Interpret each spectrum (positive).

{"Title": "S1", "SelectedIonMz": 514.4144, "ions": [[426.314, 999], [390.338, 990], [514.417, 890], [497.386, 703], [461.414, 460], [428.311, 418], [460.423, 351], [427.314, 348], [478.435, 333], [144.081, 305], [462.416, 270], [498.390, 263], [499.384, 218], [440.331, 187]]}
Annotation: No confident match or formula. RT 367 s.

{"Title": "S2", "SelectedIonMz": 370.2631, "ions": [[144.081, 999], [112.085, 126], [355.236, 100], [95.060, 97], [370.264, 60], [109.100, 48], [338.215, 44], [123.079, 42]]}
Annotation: By mass alone: 95.060 C5H7N2+. RT 371 s.

{"Title": "S3", "SelectedIonMz": 329.3172, "ions": [[268.264, 999, "C17H34NO+ (loss of C2H7NO)"], [269.270, 205], [144.081, 186], [107.088, 65], [105.070, 57, "C8H9+"], [145.083, 57], [99.043, 49], [270.272, 47]]}
Annotation: [M+H]+ of C19H40N2O2; a weak lead is N,N-dimethyl-3-(tetradecanoylamino)propan-1-amine oxide, CCCCCCCCCCCCCC(=O)NCCC[N+](C)(C)[O-] or something close to it. Likely class: Fatty Acyls. RT 372 s.
Possible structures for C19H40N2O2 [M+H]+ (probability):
- 0.70 N,N-dimethyl-3-(tetradecanoylamino)propan-1-amine oxide, CCCCCCCCCCCCCC(=O)NCCC[N+](C)(C)[O-]
- 0.30 something else

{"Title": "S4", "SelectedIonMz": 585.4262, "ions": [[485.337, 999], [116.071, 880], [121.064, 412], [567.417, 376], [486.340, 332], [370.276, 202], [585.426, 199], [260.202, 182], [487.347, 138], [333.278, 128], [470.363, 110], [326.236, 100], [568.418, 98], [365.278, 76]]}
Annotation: Losses from the precursor: H2O to 567.417. By mass alone: 116.071 C5H10NO2+. RT 374 s.

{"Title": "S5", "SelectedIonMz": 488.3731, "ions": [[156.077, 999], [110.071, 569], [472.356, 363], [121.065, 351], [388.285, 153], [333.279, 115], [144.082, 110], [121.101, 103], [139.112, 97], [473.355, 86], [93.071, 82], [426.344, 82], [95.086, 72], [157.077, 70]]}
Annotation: Tentative composition C30H50NO4+. RT 379 s.

{"Title": "S6", "SelectedIonMz": 462.3691, "ions": [[376.359, 999, "C25H46NO+ (loss of C2H2N2O2)"], [447.432, 373], [112.088, 333, "C5H10N3+"], [95.060, 313, "C5H7N2+"], [377.362, 223], [462.372, 212, "precursor"], [144.080, 144], [448.433, 113], [444.367, 110], [374.341, 82, "C25H44NO+ (loss of C2H4N2O2)"], [393.386, 70], [459.336, 66], [123.081, 64, "C8H11O+"], [179.066, 62]]}
Annotation: Tentative composition C27H48N3O3+. RT 381 s.

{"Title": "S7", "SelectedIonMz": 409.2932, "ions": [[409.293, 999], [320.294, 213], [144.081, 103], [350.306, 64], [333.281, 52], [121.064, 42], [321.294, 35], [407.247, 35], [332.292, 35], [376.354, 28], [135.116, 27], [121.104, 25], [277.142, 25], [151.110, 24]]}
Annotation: No confident match or formula. RT 383 s.

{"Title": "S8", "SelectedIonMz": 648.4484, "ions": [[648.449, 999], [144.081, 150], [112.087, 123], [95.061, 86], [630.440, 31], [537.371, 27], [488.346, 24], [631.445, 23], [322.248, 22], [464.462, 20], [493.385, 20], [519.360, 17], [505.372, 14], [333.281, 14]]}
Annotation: Losses from the precursor: H2O to 630.440. By mass alone: 112.087 C5H10N3+, 95.061 C5H7N2+. RT 386 s.

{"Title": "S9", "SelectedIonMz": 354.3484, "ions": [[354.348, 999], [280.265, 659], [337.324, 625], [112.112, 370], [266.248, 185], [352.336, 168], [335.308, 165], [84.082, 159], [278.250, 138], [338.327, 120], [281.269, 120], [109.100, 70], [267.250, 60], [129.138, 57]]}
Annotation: By mass alone: 129.138 C7H17N2+, 112.112 C7H14N+. RT 387 s.

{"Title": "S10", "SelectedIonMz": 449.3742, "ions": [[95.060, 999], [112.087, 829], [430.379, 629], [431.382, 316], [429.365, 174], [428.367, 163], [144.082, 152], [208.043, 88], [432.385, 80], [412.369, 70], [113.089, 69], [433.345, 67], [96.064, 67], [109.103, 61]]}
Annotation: Tentative composition C27H49N2O3+. Some main peaks are unassigned, so the spectrum may be mixed. RT 392 s.

{"Title": "S11", "SelectedIonMz": 511.3897, "ions": [[144.081, 999], [254.191, 512, "C18H24N+"], [112.088, 267], [156.078, 210], [145.085, 206], [130.085, 181], [84.082, 180, "C5H10N+"], [95.061, 173, "C5H7N2+"], [426.346, 139], [255.195, 138], [333.280, 128, "C22H37O2+"], [147.111, 121], [339.263, 120], [366.241, 120]]}
Annotation: Tentative composition C32H51N2O3+. RT 394 s.

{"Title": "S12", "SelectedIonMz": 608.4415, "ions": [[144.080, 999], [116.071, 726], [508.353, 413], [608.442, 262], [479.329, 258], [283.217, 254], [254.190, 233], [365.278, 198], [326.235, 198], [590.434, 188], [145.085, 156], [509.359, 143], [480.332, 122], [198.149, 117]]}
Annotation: By mass alone: 116.071 C5H10NO2+. RT 395 s.

{"Title": "S13", "SelectedIonMz": 376.2480, "ions": [[120.081, 999, "C8H10N+"], [166.086, 446, "C9H12NO2+"], [144.082, 145], [95.085, 108, "C7H11+"], [121.083, 81], [95.060, 61], [103.055, 60, "C8H7+"], [167.090, 56], [133.100, 56], [121.065, 54, "C8H9O+"]]}
Annotation: Ion C22H34NO4+, likely [M+H]+ of C22H33NO4; structure open. RT 396 s.
Possible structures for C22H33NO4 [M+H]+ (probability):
- 0.07 CCCC(=O)CCCCCCCCC(=O)NC(Cc1ccccc1)C(=O)O (in silico)
- 0.05 CCCCCCCCCCCC(=O)C(=O)NC(Cc1ccccc1)C(=O)O (in silico)
- 0.04 CCCCCCCCCCC(=O)CC(=O)NC(Cc1ccccc1)C(=O)O (in silico)
- 0.84 something else

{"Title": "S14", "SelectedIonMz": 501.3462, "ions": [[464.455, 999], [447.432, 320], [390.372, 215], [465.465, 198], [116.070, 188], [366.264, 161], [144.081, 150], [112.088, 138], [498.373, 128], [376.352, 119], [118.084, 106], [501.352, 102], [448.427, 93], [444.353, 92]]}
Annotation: By mass alone: 116.070 C5H10NO2+. RT 398 s.

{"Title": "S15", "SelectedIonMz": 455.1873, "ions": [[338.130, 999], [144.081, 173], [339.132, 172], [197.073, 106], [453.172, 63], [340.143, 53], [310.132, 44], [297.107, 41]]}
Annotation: No annotation. RT 402 s.

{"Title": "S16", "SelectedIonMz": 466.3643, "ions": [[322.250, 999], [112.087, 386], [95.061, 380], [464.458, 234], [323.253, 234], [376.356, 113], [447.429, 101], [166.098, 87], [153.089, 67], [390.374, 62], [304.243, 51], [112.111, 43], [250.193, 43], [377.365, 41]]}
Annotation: By mass alone: 95.061 C5H7N2+. Candidate ion formulas, none certain: C26H48N3O4+ 0.27. RT 403 s.

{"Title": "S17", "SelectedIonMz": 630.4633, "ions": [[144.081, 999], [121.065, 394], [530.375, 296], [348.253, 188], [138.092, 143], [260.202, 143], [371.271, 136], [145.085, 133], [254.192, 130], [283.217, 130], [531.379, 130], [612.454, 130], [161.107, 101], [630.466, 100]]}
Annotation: Losses from the precursor: H2O to 612.454. By mass alone: 161.107 C10H13N2+, 138.092 C8H12NO+, 121.065 C8H9O+. RT 404 s.

{"Title": "S18", "SelectedIonMz": 555.3795, "ions": [[188.070, 999, "C11H10NO2+"], [333.276, 332, "C17H37N2O4+"], [310.177, 237, "C17H26O5+•"], [144.079, 236], [132.080, 226, "C9H10N+"], [205.098, 211, "C11H13N2O2+"], [146.060, 199, "C9H8NO+"], [139.111, 185, "C9H15O+"], [107.087, 170, "C8H11+"], [109.100, 149], [95.085, 147, "C7H11+"], [105.071, 134], [119.085, 134, "C9H11+"], [327.207, 126, "C20H27N2O2+"]]}
Annotation: Tentative composition C33H51N2O5+. RT 406 s.

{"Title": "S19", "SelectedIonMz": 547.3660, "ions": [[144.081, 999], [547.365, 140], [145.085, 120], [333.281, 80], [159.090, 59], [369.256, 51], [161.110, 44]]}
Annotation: Tentative composition C33H47N4O3+. RT 407 s.

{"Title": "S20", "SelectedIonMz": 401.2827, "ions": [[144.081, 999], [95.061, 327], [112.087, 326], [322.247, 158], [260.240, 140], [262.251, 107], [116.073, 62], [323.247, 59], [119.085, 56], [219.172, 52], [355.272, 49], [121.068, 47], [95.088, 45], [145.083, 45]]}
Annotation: By mass alone: 119.085 C9H11+, 112.087 C5H10N3+, 95.061 C5H7N2+. RT 407 s.

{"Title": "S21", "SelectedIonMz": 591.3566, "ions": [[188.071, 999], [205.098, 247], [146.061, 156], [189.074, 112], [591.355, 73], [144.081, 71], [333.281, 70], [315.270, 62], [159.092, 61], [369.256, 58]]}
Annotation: By mass alone: 159.092 C10H11N2+. RT 410 s.

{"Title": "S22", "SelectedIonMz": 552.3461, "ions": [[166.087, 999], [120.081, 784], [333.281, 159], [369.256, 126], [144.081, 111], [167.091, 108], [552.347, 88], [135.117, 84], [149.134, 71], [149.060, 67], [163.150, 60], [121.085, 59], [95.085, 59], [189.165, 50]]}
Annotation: By mass alone: 135.117 C10H15+, 120.081 C8H10N+, 95.085 C7H11+. RT 412 s.

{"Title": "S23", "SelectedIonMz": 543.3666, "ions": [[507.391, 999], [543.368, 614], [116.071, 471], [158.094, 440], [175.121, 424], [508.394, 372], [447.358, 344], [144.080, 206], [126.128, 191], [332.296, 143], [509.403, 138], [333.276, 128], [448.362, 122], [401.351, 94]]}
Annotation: Losses from the precursor: HCl to 507.391. By mass alone: 126.128 C8H16N+, 116.071 C5H10NO2+. RT 416 s.

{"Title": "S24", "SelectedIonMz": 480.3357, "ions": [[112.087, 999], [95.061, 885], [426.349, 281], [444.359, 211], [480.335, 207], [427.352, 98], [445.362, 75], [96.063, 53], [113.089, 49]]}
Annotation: Losses from the precursor: HCl to 444.359. By mass alone: 112.087 C5H10N3+, 95.061 C5H7N2+. Candidate ion formulas, none certain: C27H47ClN3O2+ 0.11. RT 418 s.

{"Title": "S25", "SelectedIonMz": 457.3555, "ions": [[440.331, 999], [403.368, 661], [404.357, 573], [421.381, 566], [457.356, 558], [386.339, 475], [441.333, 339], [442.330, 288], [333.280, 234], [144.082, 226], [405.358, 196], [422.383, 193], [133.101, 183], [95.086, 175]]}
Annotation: By mass alone: 133.101 C10H13+, 95.086 C7H11+. RT 418 s.

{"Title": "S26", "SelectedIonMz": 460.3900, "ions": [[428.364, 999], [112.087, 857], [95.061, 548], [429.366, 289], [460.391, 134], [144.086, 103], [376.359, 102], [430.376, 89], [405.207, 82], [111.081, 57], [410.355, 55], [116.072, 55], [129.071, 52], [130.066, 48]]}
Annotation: Losses from the precursor: CH4O to 428.364. Candidate ion formulas, none certain: C28H50N3O2+ 0.78. The first would be C28H49N3O2 as [M+H]+. If C28H50N3O2+: main product ions: 428.364 C27H46N3O+, 410.355 C27H44N3+, 376.359 C25H46NO+, 130.066 C9H8N+, 116.072 C5H10NO2+, 112.087 C5H10N3+, 111.081 C7H11O+, 95.061 C5H7N2+. RT 422 s.

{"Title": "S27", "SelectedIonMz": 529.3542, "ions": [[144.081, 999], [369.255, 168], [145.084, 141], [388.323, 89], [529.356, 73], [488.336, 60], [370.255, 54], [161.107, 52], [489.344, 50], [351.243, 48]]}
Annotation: By mass alone: 161.107 C10H13N2+. RT 424 s.

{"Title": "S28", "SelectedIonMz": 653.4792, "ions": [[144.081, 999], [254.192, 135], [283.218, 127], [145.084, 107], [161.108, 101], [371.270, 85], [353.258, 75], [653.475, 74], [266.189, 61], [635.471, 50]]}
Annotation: By mass alone: 161.108 C10H13N2+. RT 425 s.

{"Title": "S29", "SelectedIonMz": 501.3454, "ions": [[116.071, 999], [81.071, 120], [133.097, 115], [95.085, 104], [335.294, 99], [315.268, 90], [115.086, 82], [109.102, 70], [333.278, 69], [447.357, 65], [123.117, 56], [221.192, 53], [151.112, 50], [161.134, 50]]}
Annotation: By mass alone: 151.112 C10H15O+, 133.097 C5H13N2O2+, 123.117 C9H15+, 116.071 C5H10NO2+, 115.086 C5H11N2O+, 109.102 C8H13+. RT 425 s.

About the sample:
MS platform: maXis
Material: synthetic N-acyl amide mixture from C22:2 fatty acid
Method: LC-MS/MS positive mode, maXis Q-ToF
Run type: standard
Project: Synthetic mixtures of acyl amides
Repository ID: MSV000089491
